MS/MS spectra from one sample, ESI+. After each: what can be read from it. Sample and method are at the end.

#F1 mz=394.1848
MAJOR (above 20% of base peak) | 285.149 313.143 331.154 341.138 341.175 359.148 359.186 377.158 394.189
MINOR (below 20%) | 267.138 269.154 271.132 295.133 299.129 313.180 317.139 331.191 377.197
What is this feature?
Ion C20H28NO7+, likely [M+NH4]+ of C20H24O7; structure open. RT = 372 s

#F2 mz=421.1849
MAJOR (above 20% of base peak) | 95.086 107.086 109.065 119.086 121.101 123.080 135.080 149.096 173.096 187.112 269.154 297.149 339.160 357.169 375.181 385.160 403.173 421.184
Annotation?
Losses from the precursor: CH2O2 to 375.181, CH2O2 + H2O to 357.169. Fragments with one fitting formula: 149.096 C10H13O+, 123.080 C8H11O+, 121.101 C9H13+, 119.086 C9H11+, 109.065 C7H9O+, 107.086 C8H11+, 95.086 C7H11+. No formula scored well. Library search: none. RT = 373 s

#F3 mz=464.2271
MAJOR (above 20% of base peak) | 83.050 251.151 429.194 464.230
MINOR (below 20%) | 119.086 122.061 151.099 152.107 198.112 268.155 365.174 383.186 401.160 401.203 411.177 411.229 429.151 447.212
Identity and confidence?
Tentative composition C24H34NO8+. Confidence 0.84. RT = 375 s.
Peak assignments: 83.050 C5H7O+; 119.086 C9H11+; 122.061 C7H8NO+; 151.099 C9H13NO+•; 152.107 C9H14NO+; 198.112 C10H16NO3+; 251.151 C14H21NO3+•; 268.155 C14H22NO4+; 383.186 C23H27O5+; 401.160 C22H25O7+; 464.230 C24H34NO8+ (precursor)

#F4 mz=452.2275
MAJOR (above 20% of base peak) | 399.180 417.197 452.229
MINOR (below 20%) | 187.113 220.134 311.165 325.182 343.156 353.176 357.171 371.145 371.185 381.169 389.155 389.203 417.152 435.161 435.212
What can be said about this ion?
Ion formula C23H34NO8+; adduct and structure open. Confidence 0.99. RT = 376 s.
Peak assignments: 187.113 C13H15O+; 220.134 C13H18NO2+; 311.165 C20H23O3+; 343.156 C20H23O5+; 353.176 C22H25O4+; 357.171 C21H25O5+; 371.185 C22H27O5+; 399.180 C23H27O6+; 452.229 C23H34NO8+ (precursor)

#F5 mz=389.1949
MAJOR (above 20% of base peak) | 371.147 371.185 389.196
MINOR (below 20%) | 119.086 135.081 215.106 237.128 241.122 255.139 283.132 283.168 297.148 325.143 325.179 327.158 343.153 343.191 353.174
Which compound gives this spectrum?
Ion C22H29O6+, likely [M+H]+ of C22H28O6; structure open. RT = 376 s

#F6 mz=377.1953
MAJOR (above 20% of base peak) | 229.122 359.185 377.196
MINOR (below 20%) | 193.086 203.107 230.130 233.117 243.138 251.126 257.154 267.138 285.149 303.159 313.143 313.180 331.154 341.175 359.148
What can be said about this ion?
Ion C21H29O6+, likely [M+H]+ of C21H28O6; structure open. Confidence 0.85. RT = 377 s.
Peak assignments: 193.086 C11H13O3+; 203.107 C13H15O2+; 229.122 C15H17O2+; 230.130 C15H18O2+•; 233.117 C14H17O3+; 243.138 C16H19O2+; 257.154 C17H21O2+; 267.138 C18H19O2+; 285.149 C18H21O3+; 313.143 C19H21O4+; 313.180 C20H25O3+; 341.175 C21H25O4+; 359.185 C21H27O5+; 377.196 C21H29O6+ (precursor)

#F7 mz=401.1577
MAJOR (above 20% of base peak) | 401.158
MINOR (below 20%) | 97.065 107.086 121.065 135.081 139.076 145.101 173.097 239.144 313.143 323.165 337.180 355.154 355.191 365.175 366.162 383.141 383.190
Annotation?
Tentative composition C20H26NaO7+. This scan alone may not settle the call. Confidence 0.87. RT = 377 s.
Peak assignments: 97.065 C6H9O+; 107.086 C8H11+; 121.065 C8H9O+; 139.076 C8H11O2+; 173.097 C12H13O+; 239.144 C17H19O+; 313.143 C19H21O4+; 401.158 C20H26NaO7+ (precursor)

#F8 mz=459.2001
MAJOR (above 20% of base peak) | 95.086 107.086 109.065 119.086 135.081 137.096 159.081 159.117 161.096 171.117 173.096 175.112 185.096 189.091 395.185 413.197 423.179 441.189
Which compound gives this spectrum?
Losses from the precursor: CH2O2 to 413.197, CH2O2 + H2O to 395.185. Fragments with one fitting formula: 171.117 C13H15+, 161.096 C11H13O+, 159.117 C12H15+, 137.096 C9H13O+, 119.086 C9H11+, 109.065 C7H9O+, 107.086 C8H11+, 95.086 C7H11+. Formula candidates: C20H32ClN4O6+ (score 0.11, explains 100%). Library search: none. RT = 378 s

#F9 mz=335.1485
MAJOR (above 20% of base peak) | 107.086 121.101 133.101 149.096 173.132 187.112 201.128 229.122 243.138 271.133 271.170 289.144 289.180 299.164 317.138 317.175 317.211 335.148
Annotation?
Ion formula C18H23O6+; adduct and structure open. This scan alone may not settle the call. Confidence 0.98. RT = 378 s.
Peak assignments: 107.086 C8H11+; 121.101 C9H13+; 149.096 C10H13O+; 173.132 C13H17+; 187.112 C13H15O+; 201.128 C14H17O+; 229.122 C15H17O2+; 243.138 C16H19O2+; 271.133 C17H19O3+; 289.144 C17H21O4+; 317.138 C18H21O5+; 335.148 C18H23O6+ (precursor)

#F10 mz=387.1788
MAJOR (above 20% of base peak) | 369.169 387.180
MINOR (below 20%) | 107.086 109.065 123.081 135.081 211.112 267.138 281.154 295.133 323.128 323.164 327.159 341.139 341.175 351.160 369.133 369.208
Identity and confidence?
Tentative composition C22H27O6+. Confidence 0.60. RT = 379 s.
Peak assignments: 107.086 C8H11+; 109.065 C7H9O+; 123.081 C8H11O+; 211.112 C15H15O+; 267.138 C18H19O2+; 281.154 C19H21O2+; 295.133 C19H19O3+; 323.128 C20H19O4+; 323.164 C21H23O3+; 327.159 C20H23O4+; 341.139 C20H21O5+; 341.175 C21H25O4+; 351.160 C22H23O4+; 369.169 C22H25O5+; 387.180 C22H27O6+ (precursor)

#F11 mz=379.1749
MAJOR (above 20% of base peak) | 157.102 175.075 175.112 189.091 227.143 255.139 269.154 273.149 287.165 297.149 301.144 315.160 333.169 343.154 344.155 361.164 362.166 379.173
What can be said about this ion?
Losses from the precursor: CH2O2 + H2O to 315.160. Fragments with one fitting formula: 157.102 C12H13+. No formula scored well. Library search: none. RT = 383 s

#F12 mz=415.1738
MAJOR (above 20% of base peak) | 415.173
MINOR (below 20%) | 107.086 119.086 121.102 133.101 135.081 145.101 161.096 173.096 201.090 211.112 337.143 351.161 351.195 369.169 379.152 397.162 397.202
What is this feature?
Losses from the precursor: CH2O2 to 369.169. Fragments with one fitting formula: 161.096 C11H13O+, 121.102 C9H13+, 119.086 C9H11+, 107.086 C8H11+. No formula scored well. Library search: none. RT = 384 s

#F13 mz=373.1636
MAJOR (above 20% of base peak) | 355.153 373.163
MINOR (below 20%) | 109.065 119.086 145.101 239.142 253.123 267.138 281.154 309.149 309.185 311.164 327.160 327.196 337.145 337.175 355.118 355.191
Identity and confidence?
Tentative composition C19H26NaO6+. Confidence 0.77. RT = 385 s.
Peak assignments: 109.065 C7H9O+; 119.086 C9H11+; 239.142 C15H20NaO+; 253.123 C17H17O2+; 267.138 C18H19O2+; 281.154 C19H21O2+; 355.153 C19H24NaO5+; 373.163 C19H26NaO6+ (precursor)

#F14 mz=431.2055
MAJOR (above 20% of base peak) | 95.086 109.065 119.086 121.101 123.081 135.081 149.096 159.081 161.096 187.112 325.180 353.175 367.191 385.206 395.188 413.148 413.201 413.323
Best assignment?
Ion C24H31O7+, likely [M+H]+ of C24H30O7; structure open. Confidence 0.92. RT = 385 s.
Candidates for C24H30O7 [M+H]+, with the chance of each: Terretonin C, C=C1CC2(O)C3(C)CCC(=O)C(C)(C)C3=C(O)C(=O)C2(C)C2C(=O)OC(C)C(=O)C12C (0.31); CC1OC2OC(=O)C3(C)CC4C(C)C5=CC(=O)OC(C)(C)C5=CC(O)C4(C)C(C1=O)C23 (in silico) (0.04); C=C1CC2C3(C)C(=C(O)C(=O)C2(C)C2C(=O)OC(C)C(=O)C12C)C(C)(C)C(=O)CC3O (in silico) (0.03); other (0.62)
Peak assignments: 95.086 C7H11+; 109.065 C7H9O+; 119.086 C9H11+; 121.101 C9H13+; 123.081 C8H11O+; 149.096 C10H13O+; 159.081 C11H11O+; 161.096 C11H13O+; 187.112 C13H15O+; 325.180 C21H25O3+; 353.175 C22H25O4+; 367.191 C23H27O4+

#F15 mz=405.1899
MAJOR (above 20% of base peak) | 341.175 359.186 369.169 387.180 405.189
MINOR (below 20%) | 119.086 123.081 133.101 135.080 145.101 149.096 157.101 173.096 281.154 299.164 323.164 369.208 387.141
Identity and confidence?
Losses from the precursor: H2O to 387.180, 2 H2O to 369.169, CH2O2 to 359.186, CH2O2 + H2O to 341.175. Fragments with one fitting formula: 157.101 C12H13+, 123.081 C8H11O+, 119.086 C9H11+. No formula scored well. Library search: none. RT = 387 s

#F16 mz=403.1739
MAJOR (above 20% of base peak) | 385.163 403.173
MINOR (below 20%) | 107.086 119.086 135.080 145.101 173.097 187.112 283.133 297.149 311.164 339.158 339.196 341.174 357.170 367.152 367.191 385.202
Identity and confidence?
Losses from the precursor: CH2O2 to 357.170, CH2O2 + H2O to 339.158. Fragments with one fitting formula: 119.086 C9H11+, 107.086 C8H11+. No formula scored well. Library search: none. RT = 387 s

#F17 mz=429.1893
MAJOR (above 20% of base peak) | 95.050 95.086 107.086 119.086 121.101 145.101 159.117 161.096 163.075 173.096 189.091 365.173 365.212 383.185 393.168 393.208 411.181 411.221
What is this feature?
Losses from the precursor: H2O to 411.181, CH2O2 to 383.185. Fragments with one fitting formula: 121.101 C9H13+, 119.086 C9H11+, 107.086 C8H11+, 95.086 C7H11+, 95.050 C6H7O+. No formula scored well. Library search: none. RT = 387 s

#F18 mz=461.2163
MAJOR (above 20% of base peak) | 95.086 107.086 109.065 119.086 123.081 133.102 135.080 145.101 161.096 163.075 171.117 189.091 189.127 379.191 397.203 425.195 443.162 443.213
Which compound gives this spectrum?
Ion C25H33O8+, likely [M+H]+ of C25H32O8; structure open. Confidence 0.78. RT = 387 s.
Peak assignments: 95.086 C7H11+; 107.086 C8H11+; 109.065 C7H9O+; 119.086 C9H11+; 123.081 C8H11O+; 161.096 C11H13O+; 163.075 C10H11O2+; 171.117 C13H15+; 189.091 C12H13O2+; 189.127 C13H17O+; 379.191 C24H27O4+

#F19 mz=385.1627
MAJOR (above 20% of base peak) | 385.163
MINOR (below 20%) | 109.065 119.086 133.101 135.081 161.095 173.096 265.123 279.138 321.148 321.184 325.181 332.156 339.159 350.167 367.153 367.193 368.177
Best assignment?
Ion C20H26NaO6+, likely [M+Na]+ of C20H26O6; structure open. This ion alone may not settle the call. Confidence 0.71. RT = 389 s.
Peak assignments: 109.065 C7H9O+; 119.086 C9H11+; 161.095 C11H13O+; 173.096 C12H13O+; 265.123 C18H17O2+; 279.138 C19H19O2+; 367.153 C20H24NaO5+; 385.163 C20H26NaO6+ (precursor)

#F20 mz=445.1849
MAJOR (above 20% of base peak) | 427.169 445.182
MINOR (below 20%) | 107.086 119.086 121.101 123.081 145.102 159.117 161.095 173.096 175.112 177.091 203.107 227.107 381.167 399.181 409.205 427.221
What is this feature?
Losses from the precursor: CH2O2 to 399.181. Fragments with one fitting formula: 159.117 C12H15+, 123.081 C8H11O+, 121.101 C9H13+, 119.086 C9H11+, 107.086 C8H11+. No formula scored well. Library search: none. RT = 391 s

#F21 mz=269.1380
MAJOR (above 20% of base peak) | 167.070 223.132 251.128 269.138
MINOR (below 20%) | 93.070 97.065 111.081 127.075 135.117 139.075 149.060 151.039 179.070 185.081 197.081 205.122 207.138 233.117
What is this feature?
Ion C14H21O5+, likely [M+H]+ of C14H20O5; structure open. Confidence 0.86. RT = 394 s.
Peak assignments: 93.070 C7H9+; 97.065 C6H9O+; 111.081 C7H11O+; 127.075 C7H11O2+; 135.117 C10H15+; 139.075 C8H11O2+; 149.060 C9H9O2+; 151.039 C8H7O3+; 167.070 C9H11O3+; 179.070 C10H11O3+; 185.081 C9H13O4+; 197.081 C10H13O4+; 205.122 C13H17O2+; 207.138 C13H19O2+; 223.132 C13H19O3+; 233.117 C14H17O3+; 251.128 C14H19O4+; 269.138 C14H21O5+ (precursor)

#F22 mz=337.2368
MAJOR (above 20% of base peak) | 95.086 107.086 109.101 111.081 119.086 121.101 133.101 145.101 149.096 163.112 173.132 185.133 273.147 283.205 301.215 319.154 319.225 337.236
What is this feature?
Losses from the precursor: 3 H2O to 283.205. Fragments with one fitting formula: 173.132 C13H17+, 163.112 C11H15O+, 149.096 C10H13O+, 121.101 C9H13+, 119.086 C9H11+, 111.081 C7H11O+, 109.101 C8H13+, 107.086 C8H11+, 95.086 C7H11+. No formula scored well. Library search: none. RT = 397 s

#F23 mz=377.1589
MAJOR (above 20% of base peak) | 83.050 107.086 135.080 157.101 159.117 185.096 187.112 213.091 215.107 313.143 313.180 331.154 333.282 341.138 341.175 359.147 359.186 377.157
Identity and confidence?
Losses from the precursor: CH2O2 to 331.154, CH2O2 + H2O to 313.143, C6H10O5 to 215.107. Fragments with one fitting formula: 159.117 C12H15+, 157.101 C12H13+, 107.086 C8H11+, 83.050 C5H7O+. No formula scored well. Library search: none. RT = 399 s

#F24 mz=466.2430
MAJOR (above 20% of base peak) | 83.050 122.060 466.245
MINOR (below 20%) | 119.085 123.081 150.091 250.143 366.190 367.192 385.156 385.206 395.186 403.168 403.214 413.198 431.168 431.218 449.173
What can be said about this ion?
Tentative composition C24H36NO8+. Confidence 0.80. RT = 400 s.
Peak assignments: 83.050 C5H7O+; 119.085 C9H11+; 122.060 C7H8NO+; 123.081 C8H11O+; 150.091 C9H12NO+; 367.192 C23H27O4+; 395.186 C24H27O5+; 413.198 C24H29O6+; 466.245 C24H36NO8+ (precursor)

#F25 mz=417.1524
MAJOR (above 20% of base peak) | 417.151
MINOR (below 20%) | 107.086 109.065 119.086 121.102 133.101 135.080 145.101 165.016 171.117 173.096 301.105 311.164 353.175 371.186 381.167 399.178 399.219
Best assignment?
Fragments with one fitting formula: 171.117 C13H15+, 121.102 C9H13+, 119.086 C9H11+, 109.065 C7H9O+, 107.086 C8H11+. No formula scored well. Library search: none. RT = 400 s

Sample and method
Source given for the study: environmental samples
Mass spectrometer: Q Exactive
Preparation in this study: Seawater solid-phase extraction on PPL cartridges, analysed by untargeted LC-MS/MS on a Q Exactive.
Sample metadata: material: coastal sea water DOM; extract: PPL solid-phase extraction
Data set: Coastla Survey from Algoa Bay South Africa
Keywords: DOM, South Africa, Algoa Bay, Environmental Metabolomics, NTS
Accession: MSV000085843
